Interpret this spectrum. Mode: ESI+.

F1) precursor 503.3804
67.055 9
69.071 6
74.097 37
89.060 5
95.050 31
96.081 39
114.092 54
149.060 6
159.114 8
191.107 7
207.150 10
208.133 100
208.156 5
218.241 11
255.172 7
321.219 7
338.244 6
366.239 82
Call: Small ions: 159.114 C7H15N2O2+, 114.092 C6H12NO+, 96.081 C6H10N+, 95.050 C6H7O+, 89.060 C4H9O2+, 74.097 C4H12N+, 69.071 C5H9+. Ranked ion formulas (unconfirmed): C25H51N4O6+ 0.14. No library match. Eluted at 285 s.

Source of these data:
Source given for the study: environmental samples
Acquired on: Q Exactive HF
Preparation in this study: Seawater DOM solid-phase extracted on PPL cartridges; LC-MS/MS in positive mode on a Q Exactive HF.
Material: seawater dissolved organic matter
Setting: incubation experiment E2
Extract: PPL solid-phase extraction
Method: LC-MS/MS positive mode, Q Exactive HF
Title: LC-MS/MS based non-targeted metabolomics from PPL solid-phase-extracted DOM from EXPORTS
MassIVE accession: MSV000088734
